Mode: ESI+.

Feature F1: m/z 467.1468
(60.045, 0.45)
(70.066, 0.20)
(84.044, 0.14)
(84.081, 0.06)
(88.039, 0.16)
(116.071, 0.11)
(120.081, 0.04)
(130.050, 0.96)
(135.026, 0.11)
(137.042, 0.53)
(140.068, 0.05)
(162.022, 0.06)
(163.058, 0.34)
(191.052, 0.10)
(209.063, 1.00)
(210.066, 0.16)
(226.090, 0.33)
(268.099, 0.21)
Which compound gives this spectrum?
Fragments with one fitting formula: 130.050 C5H8NO3+, 116.071 C5H10NO2+, 88.039 C3H6NO2+, 84.081 C5H10N+, 84.044 C4H6NO+, 70.066 C4H8N+, 60.045 C2H6NO+. Commonly read as 70.066 (proline immonium), though other structures fit. Ranked ion formulas (unconfirmed): C21H27N2O8S+ 0.09. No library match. Elutes at 1.3 min.

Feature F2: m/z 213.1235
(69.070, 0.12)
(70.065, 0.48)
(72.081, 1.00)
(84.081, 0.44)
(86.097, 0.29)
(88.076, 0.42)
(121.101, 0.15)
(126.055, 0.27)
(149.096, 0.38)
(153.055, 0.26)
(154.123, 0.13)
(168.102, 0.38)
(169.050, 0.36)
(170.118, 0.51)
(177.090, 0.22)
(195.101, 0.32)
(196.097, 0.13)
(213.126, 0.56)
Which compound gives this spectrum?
Neutral losses: NH3 to 196.097, HNCO to 170.118, CH3NO to 168.102, C5H7NO3 to 84.081. Ranked ion formulas (unconfirmed): C10H17N2O3+ 0.84. If right, neutral C10H16N2O3, [M+H]+. If C10H17N2O3+: assigned ions: 196.097 C10H14NO3+, 170.118 C9H16NO2+, 168.102 C9H14NO2+, 154.123 C9H16NO+, 153.055 C8H9O3+, 126.055 C6H8NO2+, 121.101 C9H13+, 88.076 C4H10NO+, 86.097 C5H12N+, 84.081 C5H10N+, 72.081 C4H10N+, 70.065 C4H8N+, 69.070 C5H9+. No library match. Elutes at 1.4 min.

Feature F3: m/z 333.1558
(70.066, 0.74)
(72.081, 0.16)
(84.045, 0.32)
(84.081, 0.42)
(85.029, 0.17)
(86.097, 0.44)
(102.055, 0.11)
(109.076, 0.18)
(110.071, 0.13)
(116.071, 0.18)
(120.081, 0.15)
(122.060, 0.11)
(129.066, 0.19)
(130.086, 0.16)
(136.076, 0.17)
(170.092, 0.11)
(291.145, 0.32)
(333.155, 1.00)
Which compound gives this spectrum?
Neutral losses: C2H2O to 291.145. Fragments with one fitting formula: 122.060 C7H8NO+, 120.081 C8H10N+, 116.071 C5H10NO2+, 109.076 C6H9N2+, 102.055 C4H8NO2+, 86.097 C5H12N+, 85.029 C4H5O2+, 84.081 C5H10N+, 84.045 C4H6NO+, 72.081 C4H10N+, 70.066 C4H8N+. Commonly read as 120.081 (phenylalanine immonium), 86.097 (leucine or isoleucine immonium), 84.081 (lysine or pipecolate immonium), though other structures fit. Ranked ion formulas (unconfirmed): C16H21N4O4+ 0.45. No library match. Elutes at 1.5 min.

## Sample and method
Organism: Mus musculus
Mass spectrometer: Q Exactive
Preparation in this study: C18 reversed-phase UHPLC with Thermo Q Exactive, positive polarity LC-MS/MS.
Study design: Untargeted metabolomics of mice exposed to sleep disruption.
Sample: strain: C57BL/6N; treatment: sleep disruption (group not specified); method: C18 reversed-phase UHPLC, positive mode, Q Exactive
Title: ONR MouseStudy
